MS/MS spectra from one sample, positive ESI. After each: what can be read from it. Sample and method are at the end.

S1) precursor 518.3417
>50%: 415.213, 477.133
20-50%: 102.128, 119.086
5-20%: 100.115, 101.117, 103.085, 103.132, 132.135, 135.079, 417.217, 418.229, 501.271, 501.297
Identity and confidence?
Small ions: 119.086 C9H11+, 102.128 C6H16N+. No formula scored well. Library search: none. Observed at 40 s.

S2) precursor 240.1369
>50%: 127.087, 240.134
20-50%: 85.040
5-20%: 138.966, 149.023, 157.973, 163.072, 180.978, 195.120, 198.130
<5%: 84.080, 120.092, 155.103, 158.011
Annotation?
Small ions: 127.087 C6H11N2O+. No formula scored well. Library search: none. Observed at 63 s.

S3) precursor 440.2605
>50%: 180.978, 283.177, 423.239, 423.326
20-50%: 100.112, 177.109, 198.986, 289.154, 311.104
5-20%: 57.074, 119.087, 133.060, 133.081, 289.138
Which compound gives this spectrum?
Small ions: 100.112 C6H14N+. No formula scored well. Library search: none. Observed at 64 s.

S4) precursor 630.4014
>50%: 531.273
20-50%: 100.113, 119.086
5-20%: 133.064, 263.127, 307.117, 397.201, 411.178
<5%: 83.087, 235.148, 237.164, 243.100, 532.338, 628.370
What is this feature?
Small ions: 119.086 C9H11+, 100.113 C6H14N+. No formula scored well. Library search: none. Observed at 118 s.

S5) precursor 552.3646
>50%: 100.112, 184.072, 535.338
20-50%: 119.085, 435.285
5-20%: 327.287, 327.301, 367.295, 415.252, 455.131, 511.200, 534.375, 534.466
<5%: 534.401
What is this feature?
Precursor loses NH3 to 535.338. Small ions: 119.085 C9H11+, 100.112 C6H14N+. No formula scored well. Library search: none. Observed at 186 s.

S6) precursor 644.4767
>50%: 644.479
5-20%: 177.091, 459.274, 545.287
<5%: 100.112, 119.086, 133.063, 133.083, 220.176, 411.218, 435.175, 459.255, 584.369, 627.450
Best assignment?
Precursor loses NH3 to 627.450. Small ions: 119.086 C9H11+, 100.112 C6H14N+. No formula scored well. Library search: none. Observed at 197 s.

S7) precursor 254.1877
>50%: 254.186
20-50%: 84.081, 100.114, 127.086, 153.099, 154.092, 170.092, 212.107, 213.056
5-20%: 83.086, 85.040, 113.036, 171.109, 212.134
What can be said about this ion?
Small ions: 85.040 C3H5N2O+, 84.081 C5H10N+, 83.086 C6H11+. Often a marker: 84.081 (lysine or pipecolate immonium); isomers are possible. No formula scored well. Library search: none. Observed at 206 s.

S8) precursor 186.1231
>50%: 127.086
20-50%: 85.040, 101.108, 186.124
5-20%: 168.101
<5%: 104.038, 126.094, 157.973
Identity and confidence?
Tentative formulas, best first: C8H16N3O2+ 0.52. Top candidate: [M+H]+ of C8H15N3O2. Assuming C8H16N3O2+: main product ions: 127.086 C6H11N2O+, 101.108 C5H13N2+, 85.040 C3H5N2O+. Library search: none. Observed at 224 s.

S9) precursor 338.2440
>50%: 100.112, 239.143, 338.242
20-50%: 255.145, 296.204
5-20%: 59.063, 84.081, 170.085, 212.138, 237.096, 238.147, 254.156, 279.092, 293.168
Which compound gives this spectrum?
Small ions: 100.112 C6H14N+, 84.081 C5H10N+. Often a marker: 84.081 (lysine or pipecolate immonium); isomers are possible. No formula scored well. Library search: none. Observed at 226 s.

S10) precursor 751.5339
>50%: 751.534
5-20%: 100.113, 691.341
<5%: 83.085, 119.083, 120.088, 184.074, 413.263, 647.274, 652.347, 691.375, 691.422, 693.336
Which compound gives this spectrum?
Small ions: 100.113 C6H14N+, 83.085 C6H11+. No formula scored well. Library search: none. Observed at 243 s.

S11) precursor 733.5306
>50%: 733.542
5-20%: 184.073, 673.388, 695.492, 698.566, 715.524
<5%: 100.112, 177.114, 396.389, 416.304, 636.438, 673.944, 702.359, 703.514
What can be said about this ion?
Precursor loses H2O to 715.524. Small ions: 100.112 C6H14N+. No formula scored well. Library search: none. Observed at 266 s.

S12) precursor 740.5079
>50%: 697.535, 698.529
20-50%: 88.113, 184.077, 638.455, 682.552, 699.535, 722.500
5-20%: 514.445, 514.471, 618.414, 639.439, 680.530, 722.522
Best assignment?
Precursor loses H2O to 722.500. Small ions: 88.113 C5H14N+. No formula scored well. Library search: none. Observed at 305 s.

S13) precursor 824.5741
>50%: 824.577 [C46H83NO9P+ (precursor)]
20-50%: 806.570 [C46H81NO8P+]
5-20%: 184.074 [C5H15NO4P+]
<5%: 616.416, 617.408, 638.458, 641.502, 641.534, 720.509, 762.486, 764.437, 765.507 [C43H74O9P+], 765.551, 766.588
What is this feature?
Tentative composition C46H83NO9P+. (p = 0.59). Observed at 305 s.

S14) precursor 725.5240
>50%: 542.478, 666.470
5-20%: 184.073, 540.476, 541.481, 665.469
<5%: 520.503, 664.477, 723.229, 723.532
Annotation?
Tentative formulas, best first: C40H74N2O7P+ 0.10. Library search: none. Observed at 313 s.

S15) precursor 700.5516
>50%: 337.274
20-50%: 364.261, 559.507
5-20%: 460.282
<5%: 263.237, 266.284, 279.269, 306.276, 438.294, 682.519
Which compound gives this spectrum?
Tentative formulas, best first: C43H74NO6+ 0.54. Assuming C43H74NO6+: main product ions: 559.507 C37H67O3+, 337.274 C21H37O3+. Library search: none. Observed at 400 s.

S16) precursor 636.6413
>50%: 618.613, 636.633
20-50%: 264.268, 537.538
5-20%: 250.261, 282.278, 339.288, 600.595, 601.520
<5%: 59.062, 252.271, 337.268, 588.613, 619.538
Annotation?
Tentative formulas, best first: C45H82N+ 0.35. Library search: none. Observed at 485 s.

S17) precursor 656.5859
>50%: 656.581 [C39H78NO6+ (precursor)]
20-50%: 495.440 [C31H59O4+]
5-20%: 309.045, 355.283 [C21H39O4+], 383.312, 411.342, 439.380 [C27H51O4+], 467.409 [C29H55O4+], 523.474 [C33H63O4+], 591.368, 621.428
<5%: 591.388, 621.588, 639.430
Best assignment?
Tentative composition C39H78NO6+. Observed at 522 s.

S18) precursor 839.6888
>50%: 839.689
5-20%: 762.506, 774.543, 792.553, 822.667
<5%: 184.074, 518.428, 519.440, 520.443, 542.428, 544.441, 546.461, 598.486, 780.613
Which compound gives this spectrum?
Tentative composition C53H92NO6+. The selected precursor is its M+1 isotope peak. Observed at 560 s.

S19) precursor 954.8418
>50%: 954.845 [C61H112NO6+ (precursor)]
5-20%: 605.550 [C39H73O4+], 633.577, 653.545, 655.562 [C43H75O4+], 937.819 [C61H109O6+]
<5%: 287.238 [C20H31O+], 341.303 [C21H41O3+], 607.564 [C39H75O4+], 625.515, 627.534 [C41H71O4+], 631.566 [C41H75O4+], 657.582 [C43H77O4+], 681.576
Identity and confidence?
Ion formula C61H112NO6+; adduct and structure open. (p = 1.00). Observed at 645 s.

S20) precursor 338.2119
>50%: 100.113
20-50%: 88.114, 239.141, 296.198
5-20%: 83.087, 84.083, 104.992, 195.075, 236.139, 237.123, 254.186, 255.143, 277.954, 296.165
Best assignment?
Small ions: 100.113 C6H14N+. No formula scored well. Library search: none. Observed at 717 s.

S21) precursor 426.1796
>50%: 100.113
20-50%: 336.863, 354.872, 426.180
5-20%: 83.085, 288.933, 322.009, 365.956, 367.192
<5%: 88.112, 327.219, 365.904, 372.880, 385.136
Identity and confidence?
Small ions: 100.113 C6H14N+, 83.085 C6H11+. Tentative formulas, best first: C21H29KN3O4+ 0.49. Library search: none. Observed at 765 s.

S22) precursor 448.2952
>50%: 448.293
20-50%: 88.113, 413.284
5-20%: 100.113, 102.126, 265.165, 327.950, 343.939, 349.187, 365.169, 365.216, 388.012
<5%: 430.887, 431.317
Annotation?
Tentative composition C28H38N3O2+. Observed at 808 s.

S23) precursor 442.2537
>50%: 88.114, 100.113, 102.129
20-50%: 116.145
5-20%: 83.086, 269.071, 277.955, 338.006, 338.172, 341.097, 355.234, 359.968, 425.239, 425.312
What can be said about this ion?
Small ions: 102.129 C6H16N+, 100.113 C6H14N+, 83.086 C6H11+. No formula scored well. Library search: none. Observed at 812 s.

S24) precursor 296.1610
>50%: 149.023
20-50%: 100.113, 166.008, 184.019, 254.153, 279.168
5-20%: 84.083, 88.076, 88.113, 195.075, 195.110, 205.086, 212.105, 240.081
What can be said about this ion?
Small ions: 88.113 C5H14N+, 88.076 C4H10NO+. No formula scored well. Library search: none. Observed at 826 s.

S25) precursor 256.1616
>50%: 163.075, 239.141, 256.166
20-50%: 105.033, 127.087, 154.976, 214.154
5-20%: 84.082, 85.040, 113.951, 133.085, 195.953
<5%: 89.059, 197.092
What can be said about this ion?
Small ions: 89.059 C4H9O2+. No formula scored well. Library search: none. Observed at 920 s.

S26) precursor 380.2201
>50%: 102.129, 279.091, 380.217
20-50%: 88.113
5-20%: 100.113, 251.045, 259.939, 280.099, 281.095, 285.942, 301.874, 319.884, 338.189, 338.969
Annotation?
Small ions: 102.129 C6H16N+, 100.113 C6H14N+. No formula scored well. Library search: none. Observed at 940 s.

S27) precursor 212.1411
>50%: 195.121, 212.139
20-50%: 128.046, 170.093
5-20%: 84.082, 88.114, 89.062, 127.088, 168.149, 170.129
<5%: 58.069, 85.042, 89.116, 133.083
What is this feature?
No formula scored well. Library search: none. Observed at 1022 s.

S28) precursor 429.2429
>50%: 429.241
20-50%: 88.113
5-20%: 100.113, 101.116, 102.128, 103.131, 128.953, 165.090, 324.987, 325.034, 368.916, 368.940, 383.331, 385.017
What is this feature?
Small ions: 102.128 C6H16N+, 100.113 C6H14N+. No formula scored well. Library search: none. Observed at 1038 s.

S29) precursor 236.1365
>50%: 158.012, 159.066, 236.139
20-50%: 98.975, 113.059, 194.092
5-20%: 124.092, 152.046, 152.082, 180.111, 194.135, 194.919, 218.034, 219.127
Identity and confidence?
Tentative composition C10H19N3NaO2+. This ion alone may not settle the call. Observed at 1106 s.

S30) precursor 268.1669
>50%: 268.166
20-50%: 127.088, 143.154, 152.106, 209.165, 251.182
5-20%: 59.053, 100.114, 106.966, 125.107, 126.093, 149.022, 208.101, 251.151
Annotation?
Small ions: 143.154 C8H19N2+, 127.088 C6H11N2O+, 125.107 C7H13N2+. No formula scored well. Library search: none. Observed at 1108 s.

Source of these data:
Sample origin: Homo sapiens
Study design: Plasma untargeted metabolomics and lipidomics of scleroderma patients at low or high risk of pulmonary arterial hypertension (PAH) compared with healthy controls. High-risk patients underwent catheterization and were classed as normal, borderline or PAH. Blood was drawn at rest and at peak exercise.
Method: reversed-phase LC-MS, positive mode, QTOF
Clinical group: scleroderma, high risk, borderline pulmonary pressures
Material: plasma
Treatment: rest
Project: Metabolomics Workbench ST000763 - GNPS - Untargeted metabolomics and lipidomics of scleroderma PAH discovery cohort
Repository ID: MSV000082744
